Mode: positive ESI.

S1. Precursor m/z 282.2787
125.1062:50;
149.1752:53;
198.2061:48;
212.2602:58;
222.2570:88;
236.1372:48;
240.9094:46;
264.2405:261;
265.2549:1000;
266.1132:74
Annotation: Tentative composition C18H36NO+. Retention 37.6 min.

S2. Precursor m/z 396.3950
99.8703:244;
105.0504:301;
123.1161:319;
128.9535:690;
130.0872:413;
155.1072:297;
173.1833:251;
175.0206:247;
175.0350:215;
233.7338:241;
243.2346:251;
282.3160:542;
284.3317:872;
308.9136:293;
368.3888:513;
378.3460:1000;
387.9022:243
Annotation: Low-mass fragments fit 155.1072 C9H15O2+, 130.0872 C6H12NO2+, 123.1161 C9H15+. Retention 37.0 min.

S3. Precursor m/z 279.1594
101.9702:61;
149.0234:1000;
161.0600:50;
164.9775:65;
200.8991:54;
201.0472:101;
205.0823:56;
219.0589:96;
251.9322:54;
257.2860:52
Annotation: C16H23O4+; most likely C16H22O4 as [M+H]+. No structure assigned. This scan alone may not settle the call. (p = 0.75). Retention 36.2 min.
Assigned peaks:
  m/z 161.0600 C10H9O2+
  m/z 149.0234 C8H5O3+
Possible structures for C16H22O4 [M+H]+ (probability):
  Diisobutyl phthalate, CC(C)COC(=O)c1ccccc1C(=O)OCC(C)C (0.27)
  Dibutyl phthalate, CCCCOC(=O)c1ccccc1C(=O)OCCCC (0.06)
  Octyl hydrogen phthalate, CCCCCCCCOC(=O)c1ccccc1C(=O)O (0.06)
  none of these (0.61)

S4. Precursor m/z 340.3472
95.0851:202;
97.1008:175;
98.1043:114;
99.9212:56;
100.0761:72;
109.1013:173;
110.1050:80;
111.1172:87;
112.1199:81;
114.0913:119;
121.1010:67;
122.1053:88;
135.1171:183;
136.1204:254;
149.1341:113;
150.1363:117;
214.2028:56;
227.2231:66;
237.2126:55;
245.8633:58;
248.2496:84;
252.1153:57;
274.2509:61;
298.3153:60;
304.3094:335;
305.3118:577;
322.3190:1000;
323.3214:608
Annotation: Neutral losses: NH3 to 323.3214. Low-mass fragments fit 135.1171 C10H15+, 121.1010 C9H13+, 111.1172 C8H15+, 109.1013 C8H13+, 100.0761 C5H10NO+, 97.1008 C7H13+, 95.0851 C7H11+. Retention 37.6 min.

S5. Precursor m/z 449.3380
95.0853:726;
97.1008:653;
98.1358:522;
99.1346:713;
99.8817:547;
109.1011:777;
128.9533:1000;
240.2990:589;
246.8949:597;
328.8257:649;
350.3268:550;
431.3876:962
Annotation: Tentative composition C26H45N2O4+. This scan alone may not settle the call. Retention 36.9 min.

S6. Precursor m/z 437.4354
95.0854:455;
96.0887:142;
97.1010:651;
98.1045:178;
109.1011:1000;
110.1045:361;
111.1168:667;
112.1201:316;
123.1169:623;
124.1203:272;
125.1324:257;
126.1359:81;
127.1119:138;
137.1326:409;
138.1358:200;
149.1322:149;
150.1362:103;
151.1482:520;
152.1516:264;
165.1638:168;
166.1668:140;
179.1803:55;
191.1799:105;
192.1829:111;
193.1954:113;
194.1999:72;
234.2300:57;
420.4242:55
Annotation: Tentative composition C29H57O2+. (p = 0.77). Retention 37.5 min.
Assigned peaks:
  m/z 193.1954 C14H25+
  m/z 191.1799 C14H23+
  m/z 179.1803 C13H23+
  m/z 165.1638 C12H21+
  m/z 151.1482 C11H19+
  m/z 149.1322 C11H17+
  m/z 137.1326 C10H17+
  m/z 127.1119 C8H15O+
  m/z 125.1324 C9H17+
  m/z 123.1169 C9H15+
  m/z 111.1168 C8H15+
  m/z 109.1011 C8H13+
  m/z 97.1010 C7H13+
  m/z 95.0854 C7H11+

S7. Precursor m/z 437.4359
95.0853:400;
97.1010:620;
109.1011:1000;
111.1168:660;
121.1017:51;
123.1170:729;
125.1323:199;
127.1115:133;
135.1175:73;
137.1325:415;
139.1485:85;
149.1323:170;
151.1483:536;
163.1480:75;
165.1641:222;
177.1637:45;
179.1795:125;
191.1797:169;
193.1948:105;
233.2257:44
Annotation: C29H57O2+; most likely C29H56O2 as [M+H]+. No structure assigned. (p = 0.86). Retention 37.9 min.
Assigned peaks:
  m/z 233.2257 C17H29+
  m/z 193.1948 C14H25+
  m/z 191.1797 C14H23+
  m/z 179.1795 C13H23+
  m/z 177.1637 C13H21+
  m/z 165.1641 C12H21+
  m/z 163.1480 C12H19+
  m/z 151.1483 C11H19+
  m/z 149.1323 C11H17+
  m/z 139.1485 C10H19+
  m/z 137.1325 C10H17+
  m/z 135.1175 C10H15+
  m/z 127.1115 C8H15O+
  m/z 125.1323 C9H17+
  m/z 123.1170 C9H15+
  m/z 121.1017 C9H13+
  m/z 111.1168 C8H15+
  m/z 109.1011 C8H13+
  m/z 97.1010 C7H13+
  m/z 95.0853 C7H11+

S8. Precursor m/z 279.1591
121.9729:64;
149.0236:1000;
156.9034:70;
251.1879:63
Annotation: C16H23O4+; most likely C16H22O4 as [M+H]+. No structure assigned. Likely class: Benzene and substituted derivatives. (p = 0.83). Retention 38.2 min.
Assigned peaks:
  m/z 149.0236 C8H5O3+
Possible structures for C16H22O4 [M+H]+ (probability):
  Dibutyl phthalate, CCCCOC(=O)c1ccccc1C(=O)OCCCC (0.30)
  Diisobutyl phthalate, CC(C)COC(=O)c1ccccc1C(=O)OCC(C)C (0.07)
  Octyl hydrogen phthalate, CCCCCCCCOC(=O)c1ccccc1C(=O)O (0.06)
  none of these (0.57)

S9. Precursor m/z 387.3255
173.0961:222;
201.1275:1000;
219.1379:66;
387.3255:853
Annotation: Tentative composition C24H44NaO2+. Another ion of the same compound would help confirm this. Retention 37.1 min.

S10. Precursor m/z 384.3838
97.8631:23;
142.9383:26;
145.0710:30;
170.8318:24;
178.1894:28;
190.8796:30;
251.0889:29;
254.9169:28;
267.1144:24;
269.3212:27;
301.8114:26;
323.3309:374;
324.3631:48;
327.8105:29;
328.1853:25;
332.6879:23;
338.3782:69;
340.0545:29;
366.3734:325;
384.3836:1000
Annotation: Tentative composition C24H50NO2+. This scan alone may not settle the call. (p = 0.84). Retention 39.1 min.
Assigned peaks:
  m/z 384.3836 C24H50NO2+ (precursor)
  m/z 366.3734 C24H48NO+
  m/z 338.3782 C23H48N+
  m/z 324.3631 C22H46N+
  m/z 323.3309 C22H43O+
  m/z 269.3212 C19H41+

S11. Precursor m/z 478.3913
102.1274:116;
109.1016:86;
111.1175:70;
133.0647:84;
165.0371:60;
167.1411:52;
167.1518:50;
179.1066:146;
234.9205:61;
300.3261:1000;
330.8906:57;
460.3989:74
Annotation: Tentative composition C29H52NO4+. (p = 0.68). Retention 36.1 min.
Assigned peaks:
  m/z 300.3261 C19H42NO+
  m/z 179.1066 C11H15O2+
  m/z 133.0647 C9H9O+
  m/z 111.1175 C8H15+
  m/z 109.1016 C8H13+
  m/z 102.1274 C6H16N+

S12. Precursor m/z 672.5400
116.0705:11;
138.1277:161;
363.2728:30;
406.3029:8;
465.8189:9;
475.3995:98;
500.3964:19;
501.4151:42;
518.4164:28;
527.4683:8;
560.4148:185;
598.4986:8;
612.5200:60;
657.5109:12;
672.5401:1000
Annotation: Tentative formulas, best first: C38H74NO8+, score 0.71. If right, neutral C38H73NO8, [M+H]+. Assuming C38H74NO8+: main product ions: 612.5200 C36H70NO6+, 560.4148 C30H58NO8+, 527.4683 C32H63O5+, 501.4151 C29H57O6+, 500.3964 C28H54NO6+, 475.3995 C27H55O6+, 363.2728 C19H39O6+, 138.1277 C9H16N+, 116.0705 C5H10NO2+. Neutral losses: C2H4O2 to 612.5200. Retention 37.6 min.

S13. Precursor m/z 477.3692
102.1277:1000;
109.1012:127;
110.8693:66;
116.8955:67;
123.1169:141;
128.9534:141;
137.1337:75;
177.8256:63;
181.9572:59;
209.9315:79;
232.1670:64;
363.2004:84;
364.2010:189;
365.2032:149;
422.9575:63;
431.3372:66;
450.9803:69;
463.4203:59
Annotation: Tentative formulas, best first: C28H49N2O4+, score 0.10. Low-mass fragments fit 123.1169 C9H15+, 109.1012 C8H13+, 102.1277 C6H16N+. Retention 36.6 min.

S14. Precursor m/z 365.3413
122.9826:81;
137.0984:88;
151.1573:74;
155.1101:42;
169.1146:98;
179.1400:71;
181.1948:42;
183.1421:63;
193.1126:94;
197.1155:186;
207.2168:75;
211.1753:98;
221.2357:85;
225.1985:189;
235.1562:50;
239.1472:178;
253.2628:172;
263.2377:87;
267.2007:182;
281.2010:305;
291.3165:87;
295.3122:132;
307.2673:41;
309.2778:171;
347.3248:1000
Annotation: Composition C24H45O2+; not identified further. This scan alone may not settle the call. Some main peaks are unassigned, so the spectrum may be mixed. Retention 37.1 min.

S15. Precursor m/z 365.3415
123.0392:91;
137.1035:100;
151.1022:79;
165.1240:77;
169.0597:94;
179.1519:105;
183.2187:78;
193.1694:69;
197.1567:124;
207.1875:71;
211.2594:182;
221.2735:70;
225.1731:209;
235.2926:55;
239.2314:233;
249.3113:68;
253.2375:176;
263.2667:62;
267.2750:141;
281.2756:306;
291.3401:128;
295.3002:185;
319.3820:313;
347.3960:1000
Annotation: Composition C24H45O2+; not identified further. This scan alone may not settle the call. Some main peaks are unassigned, so the spectrum may be mixed. Retention 36.0 min.

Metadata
Organism or sample type: Homo sapiens
MS platform: LTQ Orbitrap Velos
Treatment: mock infection (no virus)
Time: 0 h
Method: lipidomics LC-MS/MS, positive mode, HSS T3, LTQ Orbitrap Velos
Material: primary lung fibroblasts
Data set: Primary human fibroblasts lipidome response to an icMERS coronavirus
